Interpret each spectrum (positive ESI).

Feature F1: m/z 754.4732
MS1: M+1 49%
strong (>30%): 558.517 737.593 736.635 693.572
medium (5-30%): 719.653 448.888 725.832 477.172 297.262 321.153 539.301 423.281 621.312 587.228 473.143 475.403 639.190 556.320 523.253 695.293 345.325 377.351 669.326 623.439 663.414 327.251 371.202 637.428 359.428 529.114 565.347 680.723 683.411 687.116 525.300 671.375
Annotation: Ion formula probably C40H68NO12+. Much of the strong signal is not assigned to this ion. RT 97.3 min. Collision energy 35.

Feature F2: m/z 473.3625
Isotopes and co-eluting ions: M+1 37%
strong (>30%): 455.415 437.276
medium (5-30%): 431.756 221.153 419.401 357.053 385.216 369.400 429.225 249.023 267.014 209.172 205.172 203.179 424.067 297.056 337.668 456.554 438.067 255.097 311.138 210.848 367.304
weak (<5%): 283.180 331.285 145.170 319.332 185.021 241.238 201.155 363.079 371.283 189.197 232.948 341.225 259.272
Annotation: Ion formula probably C30H49O4+. Much of the strong signal is not assigned to this ion. RT 97.4 min. Collision energy 35.

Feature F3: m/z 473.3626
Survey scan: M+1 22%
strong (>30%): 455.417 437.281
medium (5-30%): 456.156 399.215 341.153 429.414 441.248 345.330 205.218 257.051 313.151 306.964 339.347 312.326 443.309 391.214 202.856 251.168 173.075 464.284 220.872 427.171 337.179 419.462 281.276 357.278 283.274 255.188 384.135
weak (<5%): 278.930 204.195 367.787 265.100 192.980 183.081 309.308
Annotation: Ion formula probably C30H49O4+. This scan alone may not settle the call. Much of the strong signal is not assigned to this ion. RT 97.5 min. Collision energy 35.

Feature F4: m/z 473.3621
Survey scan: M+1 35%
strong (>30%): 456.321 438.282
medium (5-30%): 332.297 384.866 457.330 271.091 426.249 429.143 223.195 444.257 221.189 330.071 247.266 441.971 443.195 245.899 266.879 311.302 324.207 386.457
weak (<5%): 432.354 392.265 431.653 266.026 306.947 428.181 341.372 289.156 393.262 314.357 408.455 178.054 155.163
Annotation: Ion formula probably C30H49O4+. Much of the strong signal is not assigned to this ion. RT 97.6 min. Collision energy 35.

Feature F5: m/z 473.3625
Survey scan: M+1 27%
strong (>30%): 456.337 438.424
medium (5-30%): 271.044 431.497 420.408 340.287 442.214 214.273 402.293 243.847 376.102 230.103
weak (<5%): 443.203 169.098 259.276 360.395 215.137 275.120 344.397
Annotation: Ion formula probably C30H49O4+. This scan alone may not settle the call. RT 97.7 min. Collision energy 35.

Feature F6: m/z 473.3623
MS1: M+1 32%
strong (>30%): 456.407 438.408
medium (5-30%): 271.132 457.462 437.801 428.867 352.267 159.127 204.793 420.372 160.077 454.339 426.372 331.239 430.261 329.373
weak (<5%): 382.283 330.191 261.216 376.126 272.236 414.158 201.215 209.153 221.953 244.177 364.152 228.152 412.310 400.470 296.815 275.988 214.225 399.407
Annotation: Ion formula probably C30H49O4+. Much of the strong signal is not assigned to this ion. RT 97.7 min. Collision energy 35.

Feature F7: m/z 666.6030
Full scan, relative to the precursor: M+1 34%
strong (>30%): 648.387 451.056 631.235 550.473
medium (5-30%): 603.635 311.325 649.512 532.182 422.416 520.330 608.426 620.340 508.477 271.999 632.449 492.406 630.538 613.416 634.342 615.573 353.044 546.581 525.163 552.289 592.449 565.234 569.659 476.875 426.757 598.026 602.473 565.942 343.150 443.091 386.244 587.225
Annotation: Ion formula probably C41H80NO5+. This scan alone may not settle the call. Much of the strong signal is not assigned to this ion. RT 97.8 min. Collision energy 35.

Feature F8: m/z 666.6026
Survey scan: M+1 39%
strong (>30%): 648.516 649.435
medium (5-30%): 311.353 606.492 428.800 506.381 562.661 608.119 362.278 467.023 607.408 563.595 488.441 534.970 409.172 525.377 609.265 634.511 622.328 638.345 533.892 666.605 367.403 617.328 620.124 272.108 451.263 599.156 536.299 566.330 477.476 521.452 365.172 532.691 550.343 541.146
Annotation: Ion formula probably C41H80NO5+. This scan alone may not settle the call. Much of the strong signal is not assigned to this ion. RT 97.9 min. Collision energy 35.

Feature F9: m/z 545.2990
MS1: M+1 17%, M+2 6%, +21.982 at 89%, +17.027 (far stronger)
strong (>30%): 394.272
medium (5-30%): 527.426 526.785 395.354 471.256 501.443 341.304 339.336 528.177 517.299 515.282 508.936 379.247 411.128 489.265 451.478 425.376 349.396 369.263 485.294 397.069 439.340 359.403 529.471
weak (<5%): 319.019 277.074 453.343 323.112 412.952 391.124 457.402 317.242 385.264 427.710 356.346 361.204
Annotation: Tentative formulas, best first: C25H47N4O5P2+ 0.28. RT 99.2 min. Collision energy 35.

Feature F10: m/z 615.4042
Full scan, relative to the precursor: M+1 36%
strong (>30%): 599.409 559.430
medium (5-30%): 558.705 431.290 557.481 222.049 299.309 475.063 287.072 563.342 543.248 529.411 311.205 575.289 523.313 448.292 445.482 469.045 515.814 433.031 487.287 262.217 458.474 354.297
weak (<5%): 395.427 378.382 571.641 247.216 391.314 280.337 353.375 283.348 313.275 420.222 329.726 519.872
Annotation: Tentative formulas, best first: C32H59N2O7S+ 0.15. RT 99.9 min. Collision energy 35.

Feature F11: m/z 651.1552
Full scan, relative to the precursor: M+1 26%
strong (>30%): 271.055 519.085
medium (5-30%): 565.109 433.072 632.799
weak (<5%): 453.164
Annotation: Tentative formulas, best first: C21H37N2O17P2+ 0.30. RT 100.3 min. Collision energy 35.

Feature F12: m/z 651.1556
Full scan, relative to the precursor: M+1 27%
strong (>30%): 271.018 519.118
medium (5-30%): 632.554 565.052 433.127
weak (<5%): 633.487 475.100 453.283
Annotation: Tentative formulas, best first: C37H26F3N2O4S+ 0.29. RT 100.4 min. Collision energy 35.

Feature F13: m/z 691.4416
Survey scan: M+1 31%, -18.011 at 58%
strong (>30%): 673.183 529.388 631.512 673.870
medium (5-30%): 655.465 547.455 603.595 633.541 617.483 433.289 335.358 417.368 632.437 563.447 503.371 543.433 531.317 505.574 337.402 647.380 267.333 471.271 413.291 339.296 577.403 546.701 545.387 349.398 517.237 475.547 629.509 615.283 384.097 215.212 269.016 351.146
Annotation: Losses from the precursor: HCl to 655.465, C6H10O5 to 529.388. RT 100.6 min. Collision energy 35.

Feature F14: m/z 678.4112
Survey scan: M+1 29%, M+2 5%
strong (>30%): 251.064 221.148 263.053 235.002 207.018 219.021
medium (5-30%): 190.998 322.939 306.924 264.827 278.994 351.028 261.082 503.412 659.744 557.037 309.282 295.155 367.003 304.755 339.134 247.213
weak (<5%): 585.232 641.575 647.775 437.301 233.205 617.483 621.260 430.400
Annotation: Not annotated. RT 102.2 min. Collision energy 35.

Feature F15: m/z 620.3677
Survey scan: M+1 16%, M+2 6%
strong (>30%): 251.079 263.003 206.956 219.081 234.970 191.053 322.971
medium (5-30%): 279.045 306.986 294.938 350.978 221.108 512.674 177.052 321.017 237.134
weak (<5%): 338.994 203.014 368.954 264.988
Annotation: Tentative formulas, best first: C29H55N3O9P+ 0.08. RT 102.2 min. Collision energy 35.

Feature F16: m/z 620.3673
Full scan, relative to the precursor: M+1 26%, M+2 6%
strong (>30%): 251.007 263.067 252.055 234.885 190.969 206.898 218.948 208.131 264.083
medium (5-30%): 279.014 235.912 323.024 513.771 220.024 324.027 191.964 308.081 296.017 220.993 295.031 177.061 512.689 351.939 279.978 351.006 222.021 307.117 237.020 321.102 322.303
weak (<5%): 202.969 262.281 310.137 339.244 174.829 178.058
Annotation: Tentative formulas, best first: C27H60NO10P2+ 0.26. RT 102.2 min. Collision energy 35.

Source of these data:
Listed for the study as a whole: Petroselinum crispum, blank sample
MS platform: LTQ-FT (Thermo Fisher Scientific)
This injection: tissue: shoot; treatment: greenhouse grown; organism: Petroselinum crispum; cultivar: Paramount
Dataset: LC-MS analysis of parsley
